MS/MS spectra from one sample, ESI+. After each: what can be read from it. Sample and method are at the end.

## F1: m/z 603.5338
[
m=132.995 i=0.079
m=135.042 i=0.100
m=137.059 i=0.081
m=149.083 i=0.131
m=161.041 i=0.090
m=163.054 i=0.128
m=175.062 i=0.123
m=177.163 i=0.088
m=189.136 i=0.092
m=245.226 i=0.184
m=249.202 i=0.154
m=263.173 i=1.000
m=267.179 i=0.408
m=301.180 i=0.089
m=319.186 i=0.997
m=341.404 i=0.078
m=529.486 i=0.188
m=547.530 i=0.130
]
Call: Ion formula probably C39H71O4+. Much of the strong signal is not assigned to this ion. It comes off at 1280 s.

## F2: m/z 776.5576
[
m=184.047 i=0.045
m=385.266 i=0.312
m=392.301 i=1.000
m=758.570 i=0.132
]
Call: Ion formula probably C45H79NO7P+. It comes off at 1291 s.

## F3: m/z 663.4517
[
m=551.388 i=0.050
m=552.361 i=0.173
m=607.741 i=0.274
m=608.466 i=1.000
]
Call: The ion is C42H64O4P+. This scan alone may not settle the call. Much of the strong signal is not assigned to this ion. It comes off at 1271 s.

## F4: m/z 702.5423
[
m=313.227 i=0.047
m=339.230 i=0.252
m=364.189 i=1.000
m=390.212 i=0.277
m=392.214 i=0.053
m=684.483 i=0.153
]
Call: Ion formula probably C39H77NO7P+. This scan alone may not settle the call. It comes off at 1309 s.

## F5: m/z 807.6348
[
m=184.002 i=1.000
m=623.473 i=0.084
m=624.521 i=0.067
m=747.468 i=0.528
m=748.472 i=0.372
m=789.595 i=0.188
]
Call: Ion formula probably C47H88N2O6P+. This scan alone may not settle the call. It comes off at 1202 s.

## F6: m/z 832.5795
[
m=146.982 i=0.377 (C2H5NaO4P+)
m=341.305 i=0.072 (C21H41O3+)
m=627.535 i=0.153 (C41H71O4+)
m=649.516 i=1.000
m=773.509 i=0.161 (C43H75NaO8P+ (loss of C3H9N))
m=832.583 i=0.044 (C46H84NNaO8P+ (precursor))
]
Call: Tentatively the lipid PC 38:4 (C46H84NO8P, [M+Na]+). It comes off at 1245 s.

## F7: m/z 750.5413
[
m=361.228 i=0.230
m=364.213 i=0.506
m=387.244 i=0.231
m=390.206 i=1.000 (C25H28NO3+)
m=609.450 i=0.051
m=732.474 i=0.188
]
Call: Tentatively the lipid PE 38:4 (C43H78NO8P, [M+H-H2O]+). It comes off at 1221 s.

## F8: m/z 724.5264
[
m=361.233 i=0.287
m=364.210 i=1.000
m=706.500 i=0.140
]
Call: Ion formula probably C41H75NO7P+. This scan alone may not settle the call. It comes off at 1223 s.

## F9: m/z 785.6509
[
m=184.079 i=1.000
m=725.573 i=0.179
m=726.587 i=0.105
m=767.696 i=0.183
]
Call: Ion formula probably C45H90N2O6P+. Much of the strong signal is not assigned to this ion. It comes off at 1321 s.

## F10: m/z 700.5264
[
m=337.277 i=0.258 (C24H35N+•)
m=364.264 i=1.000 (C25H34NO+)
m=682.564 i=0.119
]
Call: C39H75NO7P+; most likely C39H74NO7P as [M+H]+. No structure assigned. Likely class: Glycerophospholipids. It comes off at 1235 s.

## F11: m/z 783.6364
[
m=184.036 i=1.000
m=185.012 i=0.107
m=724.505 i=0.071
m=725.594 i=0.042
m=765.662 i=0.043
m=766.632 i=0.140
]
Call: The ion is C45H88N2O6P+. This scan alone may not settle the call. It comes off at 1248 s.

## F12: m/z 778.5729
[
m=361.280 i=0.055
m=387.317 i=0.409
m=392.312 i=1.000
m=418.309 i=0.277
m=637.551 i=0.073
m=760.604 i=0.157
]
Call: The ion is C45H81NO7P+. This scan alone may not settle the call. It comes off at 1319 s.

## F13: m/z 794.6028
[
m=184.077 i=1.000 (C12H10NO+)
m=554.363 i=0.123
m=653.600 i=0.466 (C41H82O3P+)
]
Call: C46H85NO7P+; most likely C46H84NO7P as [M+H]+. No structure assigned. This scan alone may not settle the call. It comes off at 1267 s.

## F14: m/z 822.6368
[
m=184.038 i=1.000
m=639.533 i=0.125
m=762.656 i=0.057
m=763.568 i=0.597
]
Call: Ion formula probably C48H89NO7P+. This scan alone may not settle the call. It comes off at 1306 s.

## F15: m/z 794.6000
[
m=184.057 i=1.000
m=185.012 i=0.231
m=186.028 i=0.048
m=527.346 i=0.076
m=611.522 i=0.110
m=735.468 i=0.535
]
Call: Ion formula probably C46H85NO7P+. This scan alone may not settle the call. It comes off at 1198 s.

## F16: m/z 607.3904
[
m=439.203 i=0.242 (C26H32O4P+)
m=495.266 i=1.000 (C30H40O4P+)
m=551.329 i=0.259 (C34H48O4P+ (loss of C4H8))
]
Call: C38H56O4P+; most likely C38H55O4P as [M+H]+. No structure assigned. It comes off at 1275 s.
Possible structures for C38H55O4P [M+H]+ (probability): CC(C)(C)c1ccc(OP(=O)(Oc2ccc(C(C)(C)C)cc2C(C)(C)C)Oc2ccc(C(C)(C)C)cc2C(C)(C)C)cc1 (in silico): 16% | (2-tert-butylphenyl) bis(2,4-ditert-butylphenyl) phosphate, CC(C)(C)c1ccc(OP(=O)(Oc2ccccc2C(C)(C)C)Oc2ccc(C(C)(C)C)cc2C(C)(C)C)c(C(C)(C)C)c1: 4% | not listed: 80%

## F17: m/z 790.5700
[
m=146.982 i=0.173 (C2H5NaO4P+)
m=585.524 i=0.175 (C39H69O3+)
m=607.506 i=0.420
m=731.498 i=1.000 (C41H73NaO7P+ (loss of C3H9N))
m=790.573 i=0.150 (C44H82NNaO7P+ (precursor))
]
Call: C44H82NNaO7P+; most likely C44H82NO7P as [M+Na]+. No structure assigned. It comes off at 1205 s.

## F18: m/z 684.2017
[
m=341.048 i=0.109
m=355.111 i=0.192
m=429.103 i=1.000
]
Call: Reads as siloxane background ion. This scan alone may not settle the call. It comes off at 1304 s.

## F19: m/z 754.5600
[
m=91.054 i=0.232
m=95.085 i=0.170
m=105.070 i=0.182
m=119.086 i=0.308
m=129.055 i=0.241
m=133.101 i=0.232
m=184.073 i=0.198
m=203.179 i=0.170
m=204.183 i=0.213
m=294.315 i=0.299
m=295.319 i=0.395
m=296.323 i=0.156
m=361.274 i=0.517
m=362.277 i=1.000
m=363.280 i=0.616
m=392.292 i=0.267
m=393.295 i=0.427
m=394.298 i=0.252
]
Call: Fragments with one fitting formula: 133.101 C10H13+, 129.055 C6H9O3+, 119.086 C9H11+, 105.070 C8H9+, 95.085 C7H11+, 91.054 C7H7+. Often a marker: 91.054 (benzyl or tropylium); isomers are possible. It comes off at 1315 s.

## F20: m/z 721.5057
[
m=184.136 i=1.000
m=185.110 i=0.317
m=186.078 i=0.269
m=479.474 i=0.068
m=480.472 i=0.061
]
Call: Ion formula probably C38H73O12+. This scan alone may not settle the call. Much of the strong signal is not assigned to this ion. It comes off at 1281 s.

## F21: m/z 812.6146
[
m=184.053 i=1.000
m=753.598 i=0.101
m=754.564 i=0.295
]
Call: [M+H]+ of PC 38:3, C46H86NO8P. This scan alone may not settle the call. It comes off at 1317 s.

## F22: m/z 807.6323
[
m=146.982 i=0.104 (C2H5NaO4P+)
m=624.568 i=1.000 (C40H75NNaO2+)
m=748.561 i=0.400 (C42H80NNaO6P+ (loss of C3H9N))
]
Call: Tentatively the lipid SM 40:2;O2 (C45H89N2O6P, [M+Na]+). It comes off at 1325 s.

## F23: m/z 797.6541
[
m=184.014 i=1.000
m=184.997 i=0.123
m=657.409 i=0.134
m=675.531 i=0.075
m=755.464 i=0.688
m=779.662 i=0.044
m=780.649 i=0.163 (C46H89N2O5P+•)
]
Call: Likely the lipid SM 41:3;O2 (C46H89N2O6P, [M+H]+). This scan alone may not settle the call. It comes off at 1296 s.

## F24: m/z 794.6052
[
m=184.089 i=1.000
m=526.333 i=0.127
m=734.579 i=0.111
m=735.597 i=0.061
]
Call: C46H85NO7P+; most likely C46H84NO7P as [M+H]+. No structure assigned. This scan alone may not settle the call. It comes off at 1292 s.

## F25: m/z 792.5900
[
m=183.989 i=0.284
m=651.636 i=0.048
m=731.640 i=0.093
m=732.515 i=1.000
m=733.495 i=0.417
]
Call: Ion formula probably C46H83NO7P+. It comes off at 1207 s.

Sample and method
Species: Homo sapiens
Acquired on: LTQ Velos ETD
Clinical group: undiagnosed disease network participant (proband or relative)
Material: blood plasma
Method: LC-MS/MS lipidomics positive mode
Project: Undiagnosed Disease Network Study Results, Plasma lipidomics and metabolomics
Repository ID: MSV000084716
